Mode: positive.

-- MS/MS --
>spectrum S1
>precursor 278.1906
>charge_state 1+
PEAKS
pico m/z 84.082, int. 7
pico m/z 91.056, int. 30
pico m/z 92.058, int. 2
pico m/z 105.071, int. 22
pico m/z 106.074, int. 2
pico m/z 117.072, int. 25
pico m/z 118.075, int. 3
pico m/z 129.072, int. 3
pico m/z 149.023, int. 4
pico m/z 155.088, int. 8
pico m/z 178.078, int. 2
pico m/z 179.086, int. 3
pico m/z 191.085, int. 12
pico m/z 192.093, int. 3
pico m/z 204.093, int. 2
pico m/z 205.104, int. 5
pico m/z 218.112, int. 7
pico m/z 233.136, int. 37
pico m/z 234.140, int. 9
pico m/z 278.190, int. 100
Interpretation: Ion formula C20H24N+; adduct and structure open. This scan alone may not settle the call. Much of the strong signal is not assigned to this ion. RT = 4.0 min

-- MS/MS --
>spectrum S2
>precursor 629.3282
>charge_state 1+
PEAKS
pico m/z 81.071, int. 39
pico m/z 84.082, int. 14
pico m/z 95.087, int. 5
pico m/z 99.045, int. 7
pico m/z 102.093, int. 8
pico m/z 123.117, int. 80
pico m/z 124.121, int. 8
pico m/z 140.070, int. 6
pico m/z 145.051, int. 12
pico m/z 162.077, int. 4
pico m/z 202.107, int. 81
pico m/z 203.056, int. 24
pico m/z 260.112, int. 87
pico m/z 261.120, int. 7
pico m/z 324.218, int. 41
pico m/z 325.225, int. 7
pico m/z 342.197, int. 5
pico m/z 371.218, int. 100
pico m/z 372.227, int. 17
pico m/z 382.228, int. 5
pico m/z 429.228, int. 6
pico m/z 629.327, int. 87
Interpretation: By mass alone: 123.117 C9H15+, 81.071 C6H9+. RT = 4.1 min

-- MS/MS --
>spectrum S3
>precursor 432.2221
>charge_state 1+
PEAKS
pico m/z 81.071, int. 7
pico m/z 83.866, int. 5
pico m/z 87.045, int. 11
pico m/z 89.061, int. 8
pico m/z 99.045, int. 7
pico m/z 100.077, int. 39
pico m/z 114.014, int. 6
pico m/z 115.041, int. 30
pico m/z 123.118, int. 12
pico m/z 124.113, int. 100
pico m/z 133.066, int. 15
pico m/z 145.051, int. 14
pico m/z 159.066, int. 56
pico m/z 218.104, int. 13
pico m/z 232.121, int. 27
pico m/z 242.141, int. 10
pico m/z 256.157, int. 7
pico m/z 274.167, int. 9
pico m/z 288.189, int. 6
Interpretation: By mass alone: 124.113 C8H14N+, 89.061 C4H9O2+, 81.071 C6H9+. RT = 4.2 min

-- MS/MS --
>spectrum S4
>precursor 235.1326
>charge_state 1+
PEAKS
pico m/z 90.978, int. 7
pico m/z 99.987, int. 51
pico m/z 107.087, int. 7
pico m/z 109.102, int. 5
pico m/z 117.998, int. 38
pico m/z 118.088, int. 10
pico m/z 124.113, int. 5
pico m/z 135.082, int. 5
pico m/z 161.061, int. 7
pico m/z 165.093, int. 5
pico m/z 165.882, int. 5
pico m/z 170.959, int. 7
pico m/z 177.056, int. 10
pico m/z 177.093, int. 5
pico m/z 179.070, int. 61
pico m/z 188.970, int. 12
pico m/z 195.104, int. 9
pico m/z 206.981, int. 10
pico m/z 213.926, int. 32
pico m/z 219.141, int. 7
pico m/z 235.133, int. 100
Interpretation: Ion formula probably C14H19O3+. RT = 4.2 min

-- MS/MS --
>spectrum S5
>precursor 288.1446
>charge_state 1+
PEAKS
pico m/z 81.070, int. 11 <C6H9+>
pico m/z 82.078, int. 7
pico m/z 83.050, int. 41 <C5H7O+>
pico m/z 84.045, int. 5 <C4H6NO+>
pico m/z 90.977, int. 16
pico m/z 123.117, int. 100 <C9H15+ (C4H7NO6 lost)>
pico m/z 124.120, int. 12
pico m/z 220.934, int. 5
Interpretation: Ion formula probably C13H22NO6+. RT = 4.2 min

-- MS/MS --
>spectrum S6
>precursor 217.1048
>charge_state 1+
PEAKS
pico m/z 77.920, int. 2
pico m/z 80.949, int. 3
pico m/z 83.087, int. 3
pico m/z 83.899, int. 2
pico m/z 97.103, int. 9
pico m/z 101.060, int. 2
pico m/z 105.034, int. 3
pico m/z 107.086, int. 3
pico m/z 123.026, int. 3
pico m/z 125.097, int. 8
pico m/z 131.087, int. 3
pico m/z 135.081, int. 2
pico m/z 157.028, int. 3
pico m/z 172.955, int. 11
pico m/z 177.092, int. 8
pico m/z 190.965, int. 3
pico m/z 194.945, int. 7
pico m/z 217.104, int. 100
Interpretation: By mass alone: 107.086 C8H11+. RT = 4.0 min

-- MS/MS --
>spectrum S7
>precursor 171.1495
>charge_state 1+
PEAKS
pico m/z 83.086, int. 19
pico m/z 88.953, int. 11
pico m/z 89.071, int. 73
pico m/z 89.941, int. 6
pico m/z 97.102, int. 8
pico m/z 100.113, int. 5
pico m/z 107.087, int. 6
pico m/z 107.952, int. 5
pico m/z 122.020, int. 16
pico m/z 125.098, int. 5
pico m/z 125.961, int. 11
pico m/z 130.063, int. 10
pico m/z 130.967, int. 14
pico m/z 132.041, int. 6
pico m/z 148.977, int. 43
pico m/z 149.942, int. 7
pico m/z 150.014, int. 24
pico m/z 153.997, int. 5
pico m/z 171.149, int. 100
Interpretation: C9H19N2O+; most likely C9H18N2O as [M+H]+. No structure assigned. RT = 4.1 min

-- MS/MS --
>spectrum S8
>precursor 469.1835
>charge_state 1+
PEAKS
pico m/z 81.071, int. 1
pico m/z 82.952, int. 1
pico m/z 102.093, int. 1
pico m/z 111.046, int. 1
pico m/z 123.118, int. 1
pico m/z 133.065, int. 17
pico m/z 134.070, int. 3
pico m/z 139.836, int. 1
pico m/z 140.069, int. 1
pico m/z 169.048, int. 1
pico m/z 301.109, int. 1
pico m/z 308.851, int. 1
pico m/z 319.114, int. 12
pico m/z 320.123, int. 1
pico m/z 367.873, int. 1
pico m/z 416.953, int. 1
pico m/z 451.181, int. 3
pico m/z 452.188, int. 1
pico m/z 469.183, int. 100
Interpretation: Ion formula C24H30NaO8+; adduct and structure open. Another ion of the same compound would help confirm this. RT = 4.1 min

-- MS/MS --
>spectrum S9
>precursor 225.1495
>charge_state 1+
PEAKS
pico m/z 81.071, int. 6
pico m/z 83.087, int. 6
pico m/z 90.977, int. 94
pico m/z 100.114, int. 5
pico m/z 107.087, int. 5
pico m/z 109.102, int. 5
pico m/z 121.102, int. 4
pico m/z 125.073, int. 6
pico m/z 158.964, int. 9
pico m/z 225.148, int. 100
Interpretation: Ion formula C13H21O3+; adduct and structure open. This scan alone may not settle the call. RT = 4.2 min

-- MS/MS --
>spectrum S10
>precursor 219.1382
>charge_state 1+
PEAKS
pico m/z 90.977, int. 55
pico m/z 135.045, int. 6 <C8H7O2+ (C6H12 lost)>
pico m/z 163.076, int. 15 <C10H11O2+ (C4H8 lost)>
pico m/z 164.083, int. 27 <C10H12O2+•>
pico m/z 172.954, int. 7
pico m/z 177.091, int. 100 <C11H13O2+ (C3H6 lost)>
pico m/z 178.094, int. 18
pico m/z 191.109, int. 6
pico m/z 219.138, int. 61 <precursor>
Interpretation: C14H19O2+; most likely C14H18O2 as [M+H]+. No structure assigned. RT = 4.0 min.
Ranked candidates for C14H18O2 [M+H]+: 2,2,7,7-tetramethyl-3,6-dihydrofuro[3,2-g][1]benzofuran, CC1(C)Cc2ccc3c(c2O1)OC(C)(C)C3 0.22; 2,2-dimethyl-7-(2-methylprop-2-enoxy)-3H-1-benzofuran, C=C(C)COc1cccc2c1OC(C)(C)C2 0.16; 3,8-dimethyl-2,3,4,7,8,9-hexahydropyrano[2,3-g]chromene, CC1COc2cc3c(cc2C1)OCC(C)C3 0.06; other 0.56

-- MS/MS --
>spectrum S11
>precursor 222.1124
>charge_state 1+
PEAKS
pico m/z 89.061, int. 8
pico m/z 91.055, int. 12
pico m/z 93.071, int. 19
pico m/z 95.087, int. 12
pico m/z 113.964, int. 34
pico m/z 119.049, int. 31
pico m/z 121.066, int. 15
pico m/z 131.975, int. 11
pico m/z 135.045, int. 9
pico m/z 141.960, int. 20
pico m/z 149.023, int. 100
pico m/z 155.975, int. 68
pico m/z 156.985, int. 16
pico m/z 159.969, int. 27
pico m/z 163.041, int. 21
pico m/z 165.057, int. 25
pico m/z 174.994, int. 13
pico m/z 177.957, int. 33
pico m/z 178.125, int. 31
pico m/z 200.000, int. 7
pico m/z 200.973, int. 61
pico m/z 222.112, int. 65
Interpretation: Ion formula probably C12H16NO3+. This scan alone may not settle the call. RT = 4.0 min

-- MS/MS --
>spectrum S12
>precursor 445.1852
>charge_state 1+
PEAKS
pico m/z 81.035, int. 4 <C5H5O+>
pico m/z 83.051, int. 6
pico m/z 111.045, int. 6 <C6H7O2+>
pico m/z 119.086, int. 26 <C9H11+>
pico m/z 129.055, int. 11 <C6H9O3+>
pico m/z 133.065, int. 100 <C9H9O+>
pico m/z 134.070, int. 8
pico m/z 147.044, int. 24 <C9H7O2+>
pico m/z 149.061, int. 7
Interpretation: Ion formula C24H29O8+; adduct and structure open. This scan alone may not settle the call. RT = 4.2 min

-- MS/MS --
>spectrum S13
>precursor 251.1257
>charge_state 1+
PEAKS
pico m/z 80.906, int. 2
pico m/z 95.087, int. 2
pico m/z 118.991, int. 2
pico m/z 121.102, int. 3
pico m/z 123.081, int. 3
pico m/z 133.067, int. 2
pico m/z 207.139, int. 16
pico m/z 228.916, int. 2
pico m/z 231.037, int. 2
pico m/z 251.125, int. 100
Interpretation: Ion formula C12H20NaO4+; adduct and structure open. Another ion of the same compound would help confirm this. RT = 4.1 min

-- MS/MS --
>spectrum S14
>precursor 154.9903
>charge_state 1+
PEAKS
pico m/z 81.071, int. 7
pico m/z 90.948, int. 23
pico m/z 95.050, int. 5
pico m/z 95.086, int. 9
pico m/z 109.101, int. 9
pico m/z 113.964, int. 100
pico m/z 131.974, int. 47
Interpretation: Likely iron adduct ion: FeC4H7N2O+. RT = 4.0 min

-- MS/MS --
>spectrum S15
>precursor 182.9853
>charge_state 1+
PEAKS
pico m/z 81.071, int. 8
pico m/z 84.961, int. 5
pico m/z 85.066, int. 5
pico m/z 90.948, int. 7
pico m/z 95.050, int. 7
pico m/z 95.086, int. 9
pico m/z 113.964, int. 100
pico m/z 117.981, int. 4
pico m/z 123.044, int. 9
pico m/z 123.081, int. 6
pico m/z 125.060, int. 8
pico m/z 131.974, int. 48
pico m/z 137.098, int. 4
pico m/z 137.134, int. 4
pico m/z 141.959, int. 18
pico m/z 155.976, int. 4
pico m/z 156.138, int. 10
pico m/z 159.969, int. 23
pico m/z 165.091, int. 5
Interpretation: Reads as inorganic or metal-containing ion. RT = 4.0 min

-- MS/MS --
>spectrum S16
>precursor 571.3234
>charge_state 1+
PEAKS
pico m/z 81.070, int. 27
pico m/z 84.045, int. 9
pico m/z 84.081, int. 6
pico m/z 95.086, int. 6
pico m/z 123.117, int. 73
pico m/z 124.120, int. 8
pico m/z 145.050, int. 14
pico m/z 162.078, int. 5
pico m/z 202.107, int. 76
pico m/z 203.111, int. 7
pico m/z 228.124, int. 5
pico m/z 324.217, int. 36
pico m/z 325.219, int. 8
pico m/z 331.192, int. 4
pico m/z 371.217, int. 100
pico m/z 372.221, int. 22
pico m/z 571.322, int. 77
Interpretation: By mass alone: 123.117 C9H15+, 95.086 C7H11+, 84.081 C5H10N+, 84.045 C4H6NO+, 81.070 C6H9+. RT = 4.0 min

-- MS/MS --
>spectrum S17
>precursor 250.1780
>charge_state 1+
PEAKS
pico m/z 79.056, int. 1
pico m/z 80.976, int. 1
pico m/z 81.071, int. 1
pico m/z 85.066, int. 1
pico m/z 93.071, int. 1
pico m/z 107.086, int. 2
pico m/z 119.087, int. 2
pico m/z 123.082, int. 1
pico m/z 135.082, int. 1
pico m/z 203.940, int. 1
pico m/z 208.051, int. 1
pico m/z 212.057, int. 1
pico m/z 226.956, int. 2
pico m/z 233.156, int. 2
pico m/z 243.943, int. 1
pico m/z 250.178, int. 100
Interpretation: Ion formula C13H25NNaO2+; adduct and structure open. Another ion of the same compound would help confirm this. RT = 4.1 min

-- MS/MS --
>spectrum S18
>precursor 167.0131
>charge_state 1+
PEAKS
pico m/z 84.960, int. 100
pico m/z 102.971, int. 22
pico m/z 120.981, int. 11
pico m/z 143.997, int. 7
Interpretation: Reads as inorganic or metal-containing ion. RT = 4.1 min

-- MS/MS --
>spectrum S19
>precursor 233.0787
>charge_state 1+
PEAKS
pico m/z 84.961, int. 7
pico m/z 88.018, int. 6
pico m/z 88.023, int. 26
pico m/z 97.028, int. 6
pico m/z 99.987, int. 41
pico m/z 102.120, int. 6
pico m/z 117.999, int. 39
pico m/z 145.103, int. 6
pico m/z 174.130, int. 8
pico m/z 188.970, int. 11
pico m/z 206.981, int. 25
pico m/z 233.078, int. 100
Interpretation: Ion formula probably C11H14NaO4+. Another ion of the same compound would help confirm this. Much of the strong signal is not assigned to this ion. RT = 4.1 min

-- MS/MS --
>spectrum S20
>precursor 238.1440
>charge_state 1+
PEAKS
pico m/z 89.060, int. 4
pico m/z 136.112, int. 4 <C9H14N+ (C4H6O3 lost)>
pico m/z 137.096, int. 4 <C9H13O+ (C4H7NO2 lost)>
pico m/z 178.123, int. 100 <C11H16NO+ (C2H4O2 lost)>
pico m/z 179.126, int. 15
pico m/z 238.144, int. 80 <precursor>
Interpretation: C13H20NO3+; most likely C13H19NO3 as [M+H]+. No structure assigned. RT = 4.1 min

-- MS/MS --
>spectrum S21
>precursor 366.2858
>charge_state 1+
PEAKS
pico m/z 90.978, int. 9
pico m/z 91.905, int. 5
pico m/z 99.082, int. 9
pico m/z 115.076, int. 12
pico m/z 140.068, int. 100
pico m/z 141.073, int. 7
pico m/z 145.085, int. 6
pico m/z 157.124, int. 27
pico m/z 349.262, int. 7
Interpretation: Ion formula C18H40NO6+; adduct and structure open. This scan alone may not settle the call. Much of the strong signal is not assigned to this ion. RT = 4.2 min

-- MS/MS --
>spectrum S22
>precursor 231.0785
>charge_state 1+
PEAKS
pico m/z 83.087, int. 5 <C6H11+ (C6H5KO2 lost)>
pico m/z 84.961, int. 6
pico m/z 119.087, int. 4
pico m/z 133.066, int. 16 <C9H9O+ (C3H7KO lost)>
pico m/z 149.134, int. 9
pico m/z 159.118, int. 4
pico m/z 167.144, int. 7
pico m/z 173.099, int. 4
pico m/z 174.130, int. 14
pico m/z 175.015, int. 100 <C8H8KO2+ (C4H8 lost)>
pico m/z 176.020, int. 5
pico m/z 208.958, int. 5
pico m/z 222.005, int. 5
Interpretation: Ion formula probably C12H16KO2+. Another ion of the same compound would help confirm this. RT = 4.0 min

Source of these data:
Listed for the study as a whole: Homo sapiens, environmental samples
Instrument: Orbitrap (Q-Exactive)
Preparation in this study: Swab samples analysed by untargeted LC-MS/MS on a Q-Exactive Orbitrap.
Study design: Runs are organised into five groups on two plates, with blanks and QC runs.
Material: swab
